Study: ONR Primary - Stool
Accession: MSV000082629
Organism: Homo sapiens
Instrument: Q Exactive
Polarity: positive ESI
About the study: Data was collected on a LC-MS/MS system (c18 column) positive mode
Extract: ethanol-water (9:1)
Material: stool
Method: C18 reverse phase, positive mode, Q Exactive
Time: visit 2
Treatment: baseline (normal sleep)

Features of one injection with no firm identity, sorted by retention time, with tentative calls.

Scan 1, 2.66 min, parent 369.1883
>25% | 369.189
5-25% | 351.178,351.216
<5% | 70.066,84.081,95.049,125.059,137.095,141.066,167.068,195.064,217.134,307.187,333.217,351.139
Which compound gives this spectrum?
Neutral losses: H2O to 351.178. Best ion formula, uncertain: C17H30NaO7+. This ion alone may not settle the call.

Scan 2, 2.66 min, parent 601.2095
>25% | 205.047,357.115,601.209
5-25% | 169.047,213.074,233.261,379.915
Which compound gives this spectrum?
Best ion formula, uncertain: C25H38NaO15+. Confidence 0.66.

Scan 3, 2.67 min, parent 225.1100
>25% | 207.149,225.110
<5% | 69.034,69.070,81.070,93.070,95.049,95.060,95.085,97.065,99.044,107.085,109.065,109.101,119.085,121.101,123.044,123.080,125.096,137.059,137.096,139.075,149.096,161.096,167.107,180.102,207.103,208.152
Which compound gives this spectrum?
Best ion formula, uncertain: C10H18NaO4+. May be an in-source fragment.

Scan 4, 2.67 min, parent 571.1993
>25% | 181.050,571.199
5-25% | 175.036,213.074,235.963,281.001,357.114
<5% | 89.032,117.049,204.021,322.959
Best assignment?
Ion C24H36NaO14+, likely [M+Na]+ of C24H36O14; structure open. This scan alone may not settle the call. Confidence 0.75.

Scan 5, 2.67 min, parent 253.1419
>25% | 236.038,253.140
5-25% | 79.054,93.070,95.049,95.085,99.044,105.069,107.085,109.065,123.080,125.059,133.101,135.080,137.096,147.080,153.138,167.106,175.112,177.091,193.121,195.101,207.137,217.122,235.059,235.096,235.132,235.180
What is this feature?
Neutral losses: H2O to 235.132, 2 H2O to 217.122, CH2O2 to 207.137, C2H4O2 to 193.121. Small ions: 135.080 C9H11O+, 123.080 C8H11O+, 109.065 C7H9O+. No confident formula. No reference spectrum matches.

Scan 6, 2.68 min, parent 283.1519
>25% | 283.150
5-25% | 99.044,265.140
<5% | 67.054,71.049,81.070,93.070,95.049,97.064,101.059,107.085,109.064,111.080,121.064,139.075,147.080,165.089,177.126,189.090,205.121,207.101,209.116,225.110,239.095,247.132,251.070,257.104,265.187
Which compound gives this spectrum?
Neutral losses: 2 H2O to 247.132. Best ion formula, uncertain: C13H24NaO5+. This scan alone may not settle the call. Confidence 0.81.

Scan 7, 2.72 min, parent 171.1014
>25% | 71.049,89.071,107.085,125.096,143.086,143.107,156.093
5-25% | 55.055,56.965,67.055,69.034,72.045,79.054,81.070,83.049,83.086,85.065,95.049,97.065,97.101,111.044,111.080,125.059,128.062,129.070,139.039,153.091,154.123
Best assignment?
Neutral losses: H2O to 153.091, CO to 143.107, CH2O2 to 125.096, CH2O2 + H2O to 107.085. Main product ions: 143.107 C8H15O2+, 125.096 C8H13O+, 107.085 C8H11+, 71.049 C4H7O+. Ion C9H15O3+, likely [M+H]+ of C9H14O3; structure open. Confidence 0.83.

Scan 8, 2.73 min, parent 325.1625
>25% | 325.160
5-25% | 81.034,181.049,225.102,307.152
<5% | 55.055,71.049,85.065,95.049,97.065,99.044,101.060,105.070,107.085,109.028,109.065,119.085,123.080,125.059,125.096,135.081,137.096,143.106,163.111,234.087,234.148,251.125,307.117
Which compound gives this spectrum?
Neutral losses: H2O to 307.152. Best ion formula, uncertain: C15H26NaO6+. This ion alone may not settle the call. Confidence 0.53.

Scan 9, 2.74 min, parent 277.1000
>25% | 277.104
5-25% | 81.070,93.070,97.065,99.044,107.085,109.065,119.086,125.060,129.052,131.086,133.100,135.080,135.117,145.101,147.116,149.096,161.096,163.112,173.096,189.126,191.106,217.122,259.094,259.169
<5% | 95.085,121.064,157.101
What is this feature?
Small ions: 163.112 C11H15O+, 125.060 C7H9O2+, 109.065 C7H9O+. No confident formula. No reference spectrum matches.

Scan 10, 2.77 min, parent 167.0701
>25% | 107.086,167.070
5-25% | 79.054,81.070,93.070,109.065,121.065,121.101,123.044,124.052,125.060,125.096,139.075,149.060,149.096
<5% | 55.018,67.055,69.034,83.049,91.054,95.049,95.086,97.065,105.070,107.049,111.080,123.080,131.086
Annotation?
Neutral losses: C2H2O to 125.060, CH2O2 to 121.065, C2H2O3 to 93.070, C3H2O3 to 81.070. Fragment formulas: 125.060 C7H9O2+, 123.044 C7H7O2+, 121.065 C8H9O+, 109.065 C7H9O+, 93.070 C7H9+, 79.054 C6H7+. Ion C9H11O3+, likely [M+H]+ of C9H10O3; structure open. Confidence 0.83.

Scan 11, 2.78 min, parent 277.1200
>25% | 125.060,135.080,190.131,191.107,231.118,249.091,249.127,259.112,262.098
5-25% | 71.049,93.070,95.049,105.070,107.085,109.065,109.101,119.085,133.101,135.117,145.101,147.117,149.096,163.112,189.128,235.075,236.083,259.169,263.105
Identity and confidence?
Small ions: 147.117 C11H15+, 135.080 C9H11O+, 125.060 C7H9O2+. No confident formula. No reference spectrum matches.

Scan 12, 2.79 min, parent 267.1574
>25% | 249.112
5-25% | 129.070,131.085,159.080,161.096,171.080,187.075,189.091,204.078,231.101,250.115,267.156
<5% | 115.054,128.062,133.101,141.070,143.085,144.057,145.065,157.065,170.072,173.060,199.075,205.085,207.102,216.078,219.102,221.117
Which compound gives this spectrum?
Small ions: 131.085 C10H11+. No confident formula. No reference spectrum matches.

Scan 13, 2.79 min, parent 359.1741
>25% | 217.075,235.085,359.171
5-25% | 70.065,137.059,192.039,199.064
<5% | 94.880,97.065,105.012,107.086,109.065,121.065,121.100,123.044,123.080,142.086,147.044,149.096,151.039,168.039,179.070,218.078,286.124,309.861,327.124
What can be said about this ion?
Likely metal adduct ion. Confidence 0.77.

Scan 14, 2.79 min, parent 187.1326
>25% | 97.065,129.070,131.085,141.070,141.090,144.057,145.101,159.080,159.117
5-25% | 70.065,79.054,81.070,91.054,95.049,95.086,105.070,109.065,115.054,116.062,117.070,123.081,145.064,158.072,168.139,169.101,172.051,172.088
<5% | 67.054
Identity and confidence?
Neutral losses: C2H6O to 141.090. Small ions: 97.065 C6H9O+, 95.086 C7H11+, 81.070 C6H9+. No confident formula. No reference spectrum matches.

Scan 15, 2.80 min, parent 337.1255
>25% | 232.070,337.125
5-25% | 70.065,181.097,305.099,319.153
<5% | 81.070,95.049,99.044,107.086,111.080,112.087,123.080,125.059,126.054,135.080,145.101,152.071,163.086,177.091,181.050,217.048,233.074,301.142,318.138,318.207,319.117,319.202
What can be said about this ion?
Neutral losses: CH4O to 305.099. Ion C15H22NaO7+, likely [M+Na]+ of C15H22O7; structure open. Confidence 0.76.
Ranked candidates for C15H22O7 [M+Na]+: COc1cc(C=CCO)cc(OC)c1OC(CO)C(O)CO (in silico), p=0.19 | other, p=0.81
